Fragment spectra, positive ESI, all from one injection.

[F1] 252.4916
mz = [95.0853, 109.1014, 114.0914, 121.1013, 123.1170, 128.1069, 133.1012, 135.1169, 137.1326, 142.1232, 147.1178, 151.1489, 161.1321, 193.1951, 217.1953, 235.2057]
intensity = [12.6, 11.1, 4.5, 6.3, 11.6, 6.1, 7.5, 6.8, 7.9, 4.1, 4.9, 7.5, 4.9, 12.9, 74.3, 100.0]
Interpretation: Unassigned. Observed at 20.1 min.

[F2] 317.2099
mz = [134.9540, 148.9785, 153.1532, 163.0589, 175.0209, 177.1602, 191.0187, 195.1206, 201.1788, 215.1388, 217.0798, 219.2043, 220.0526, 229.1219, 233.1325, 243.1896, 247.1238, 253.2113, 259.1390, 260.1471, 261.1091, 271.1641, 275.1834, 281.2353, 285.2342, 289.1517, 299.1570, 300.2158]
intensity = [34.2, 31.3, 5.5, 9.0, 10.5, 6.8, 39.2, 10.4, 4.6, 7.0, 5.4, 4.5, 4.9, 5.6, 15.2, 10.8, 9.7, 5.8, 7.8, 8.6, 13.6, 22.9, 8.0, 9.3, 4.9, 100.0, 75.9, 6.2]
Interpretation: Ion formula C20H29O3+; adduct and structure open. A better scan would help confirm this. Some main peaks are unassigned, so the spectrum may be mixed. Observed at 20.0 min.

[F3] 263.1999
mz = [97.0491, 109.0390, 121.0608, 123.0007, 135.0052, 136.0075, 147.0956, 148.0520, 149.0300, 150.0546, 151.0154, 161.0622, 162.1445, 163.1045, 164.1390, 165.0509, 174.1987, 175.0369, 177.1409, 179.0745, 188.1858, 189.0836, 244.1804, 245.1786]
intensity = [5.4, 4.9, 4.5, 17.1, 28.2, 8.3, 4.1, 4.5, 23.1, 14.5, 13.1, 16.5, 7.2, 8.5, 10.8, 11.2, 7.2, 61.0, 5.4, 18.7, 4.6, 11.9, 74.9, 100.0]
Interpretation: Ion formula C17H27O2+; adduct and structure open. A better scan would help confirm this. Some main peaks are unassigned, so the spectrum may be mixed. Observed at 19.4 min.

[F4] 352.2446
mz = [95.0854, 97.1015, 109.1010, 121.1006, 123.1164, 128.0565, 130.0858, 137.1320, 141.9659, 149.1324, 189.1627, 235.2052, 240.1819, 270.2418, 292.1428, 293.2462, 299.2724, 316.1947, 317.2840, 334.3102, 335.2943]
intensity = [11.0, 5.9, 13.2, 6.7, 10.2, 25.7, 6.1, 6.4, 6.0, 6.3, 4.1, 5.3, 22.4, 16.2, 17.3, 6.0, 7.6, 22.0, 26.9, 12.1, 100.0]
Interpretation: Small ions: 149.1324 C11H17+, 137.1320 C10H17+, 123.1164 C9H15+, 121.1006 C9H13+, 109.1010 C8H13+, 97.1015 C7H13+, 95.0854 C7H11+. Observed at 18.9 min.

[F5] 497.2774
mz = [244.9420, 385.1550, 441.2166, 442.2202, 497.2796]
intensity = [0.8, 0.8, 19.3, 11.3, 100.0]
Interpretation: [M+Na]+ of C28H43O4P; best candidate, uncertain: bis(2,4-ditert-butylphenyl) hydrogen phosphate, CC(C)(C)c1ccc(OP(=O)(O)Oc2ccc(C(C)(C)C)cc2C(C)(C)C)c(C(C)(C)C)c1. Likely class: Organic phosphoric acids and derivatives. This ion alone may not settle the call. Observed at 19.5 min.
Assigned peaks: 497.2796 C28H43NaO4P+ precursor; 441.2166 C24H35NaO4P+ (loss of C4H8); 385.1550 C20H27NaO4P+

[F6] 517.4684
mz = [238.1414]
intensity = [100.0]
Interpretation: Tentative composition C31H62N2NaO2+. This ion alone may not settle the call. Some main peaks are unassigned, so the spectrum may be mixed. Observed at 19.9 min.

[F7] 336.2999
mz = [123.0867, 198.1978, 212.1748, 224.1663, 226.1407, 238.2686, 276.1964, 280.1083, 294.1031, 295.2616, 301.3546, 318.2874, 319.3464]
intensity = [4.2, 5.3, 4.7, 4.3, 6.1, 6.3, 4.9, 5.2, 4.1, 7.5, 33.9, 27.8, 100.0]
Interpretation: Tentative composition C20H38N3O+. A better scan would help confirm this. Some main peaks are unassigned, so the spectrum may be mixed. Observed at 19.1 min.

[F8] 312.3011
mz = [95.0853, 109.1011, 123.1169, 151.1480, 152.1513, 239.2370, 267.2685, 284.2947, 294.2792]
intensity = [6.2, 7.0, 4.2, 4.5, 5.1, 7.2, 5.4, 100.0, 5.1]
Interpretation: Small ions: 109.1011 C8H13+, 95.0853 C7H11+. Observed at 20.0 min.

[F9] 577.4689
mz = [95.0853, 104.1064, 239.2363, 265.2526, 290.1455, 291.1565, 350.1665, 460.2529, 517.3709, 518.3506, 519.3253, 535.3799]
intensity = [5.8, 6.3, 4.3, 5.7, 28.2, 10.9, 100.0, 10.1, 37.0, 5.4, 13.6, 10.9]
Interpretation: Tentative composition C36H62N2NaO2+. This ion alone may not settle the call. Some main peaks are unassigned, so the spectrum may be mixed. Observed at 18.7 min.

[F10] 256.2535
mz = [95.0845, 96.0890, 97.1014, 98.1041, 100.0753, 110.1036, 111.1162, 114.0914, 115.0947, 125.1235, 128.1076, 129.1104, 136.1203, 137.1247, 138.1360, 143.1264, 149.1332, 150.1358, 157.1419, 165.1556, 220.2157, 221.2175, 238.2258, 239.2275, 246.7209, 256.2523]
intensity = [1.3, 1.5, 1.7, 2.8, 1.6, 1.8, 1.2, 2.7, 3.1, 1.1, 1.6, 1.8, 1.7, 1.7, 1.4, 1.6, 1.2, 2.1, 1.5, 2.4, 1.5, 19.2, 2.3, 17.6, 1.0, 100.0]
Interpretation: Neutral losses: NH3 to 239.2275, H2O + NH3 to 221.2175. Observed at 19.5 min.

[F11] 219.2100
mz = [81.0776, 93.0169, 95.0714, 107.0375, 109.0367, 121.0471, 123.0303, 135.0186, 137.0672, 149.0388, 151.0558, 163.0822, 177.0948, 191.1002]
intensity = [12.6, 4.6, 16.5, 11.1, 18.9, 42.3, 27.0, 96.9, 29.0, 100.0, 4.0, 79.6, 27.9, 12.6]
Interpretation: Ion formula C16H27+; adduct and structure open. A better scan would help confirm this. Some main peaks are unassigned, so the spectrum may be mixed. Observed at 19.4 min.

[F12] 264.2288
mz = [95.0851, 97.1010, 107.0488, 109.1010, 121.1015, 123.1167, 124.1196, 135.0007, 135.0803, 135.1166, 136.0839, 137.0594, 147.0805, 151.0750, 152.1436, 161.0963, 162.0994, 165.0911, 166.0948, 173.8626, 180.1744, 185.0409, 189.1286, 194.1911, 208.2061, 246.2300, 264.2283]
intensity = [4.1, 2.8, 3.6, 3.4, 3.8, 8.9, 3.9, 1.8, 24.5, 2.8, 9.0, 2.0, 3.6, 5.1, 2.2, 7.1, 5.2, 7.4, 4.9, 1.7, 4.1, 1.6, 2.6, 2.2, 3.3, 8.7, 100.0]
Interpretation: Small ions: 97.1010 C7H13+. Observed at 20.4 min.

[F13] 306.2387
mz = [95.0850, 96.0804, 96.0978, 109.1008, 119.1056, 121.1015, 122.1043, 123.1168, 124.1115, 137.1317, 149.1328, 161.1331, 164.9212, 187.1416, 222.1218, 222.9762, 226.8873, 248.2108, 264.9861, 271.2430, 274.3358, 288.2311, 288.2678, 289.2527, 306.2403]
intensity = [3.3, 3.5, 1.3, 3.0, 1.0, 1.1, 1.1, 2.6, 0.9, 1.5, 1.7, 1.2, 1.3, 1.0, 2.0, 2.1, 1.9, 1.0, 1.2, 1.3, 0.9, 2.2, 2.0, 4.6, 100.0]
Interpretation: Small ions: 124.1115 C8H14N+, 123.1168 C9H15+, 109.1008 C8H13+, 96.0804 C6H10N+, 95.0850 C7H11+. Observed at 18.6 min.

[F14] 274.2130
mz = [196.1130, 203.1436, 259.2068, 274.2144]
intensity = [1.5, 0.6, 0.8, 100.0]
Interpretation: Ion formula C16H29NNaO+; adduct and structure open. This ion alone may not settle the call. Observed at 19.0 min.

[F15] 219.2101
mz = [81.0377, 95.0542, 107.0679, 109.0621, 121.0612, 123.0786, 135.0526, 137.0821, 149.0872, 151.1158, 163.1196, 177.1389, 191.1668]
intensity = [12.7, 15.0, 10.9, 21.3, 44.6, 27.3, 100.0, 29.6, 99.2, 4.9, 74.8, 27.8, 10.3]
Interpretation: Ion formula C16H27+; adduct and structure open. A better scan would help confirm this. Some main peaks are unassigned, so the spectrum may be mixed. Observed at 20.4 min.

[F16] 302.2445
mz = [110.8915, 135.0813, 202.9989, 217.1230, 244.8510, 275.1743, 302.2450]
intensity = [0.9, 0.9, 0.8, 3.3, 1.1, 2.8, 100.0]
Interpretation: Ion formula C18H33NNaO+; adduct and structure open. This ion alone may not settle the call. Observed at 19.9 min.

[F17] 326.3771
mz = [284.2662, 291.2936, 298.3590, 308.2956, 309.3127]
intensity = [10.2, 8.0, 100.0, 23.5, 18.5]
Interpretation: Tentative composition C22H48N+. Observed at 20.3 min.

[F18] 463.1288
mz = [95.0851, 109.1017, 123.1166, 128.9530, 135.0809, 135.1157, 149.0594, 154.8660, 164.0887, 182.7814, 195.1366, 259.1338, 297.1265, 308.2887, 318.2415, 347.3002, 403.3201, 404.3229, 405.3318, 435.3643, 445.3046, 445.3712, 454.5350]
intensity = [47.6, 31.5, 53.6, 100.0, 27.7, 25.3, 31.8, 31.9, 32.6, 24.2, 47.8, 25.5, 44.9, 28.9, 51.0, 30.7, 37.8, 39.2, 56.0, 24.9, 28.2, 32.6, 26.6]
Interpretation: Small ions: 135.0809 C9H11O+, 123.1166 C9H15+, 109.1017 C8H13+, 95.0851 C7H11+. Observed at 20.2 min.

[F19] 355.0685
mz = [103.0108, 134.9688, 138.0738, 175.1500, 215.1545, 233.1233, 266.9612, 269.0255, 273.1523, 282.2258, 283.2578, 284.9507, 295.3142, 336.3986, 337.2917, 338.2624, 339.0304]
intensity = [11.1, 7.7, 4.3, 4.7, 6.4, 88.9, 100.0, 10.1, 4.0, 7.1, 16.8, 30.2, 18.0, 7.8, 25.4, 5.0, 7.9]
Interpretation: Likely siloxane background ion. A better scan would help confirm this. Observed at 20.3 min.

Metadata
Species: Homo sapiens
Mass spectrometer: LTQ Orbitrap Velos
Study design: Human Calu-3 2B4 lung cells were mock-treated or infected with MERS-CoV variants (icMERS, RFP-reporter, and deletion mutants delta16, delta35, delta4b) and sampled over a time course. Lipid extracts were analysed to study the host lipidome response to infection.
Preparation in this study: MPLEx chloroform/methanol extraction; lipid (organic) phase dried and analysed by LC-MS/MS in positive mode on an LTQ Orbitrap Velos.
Run details: method: lipidomics, positive mode; material: Calu-3 2B4 cells; treatment: MERS-CoV delta35 mutant infection; time: 18 hours
Project: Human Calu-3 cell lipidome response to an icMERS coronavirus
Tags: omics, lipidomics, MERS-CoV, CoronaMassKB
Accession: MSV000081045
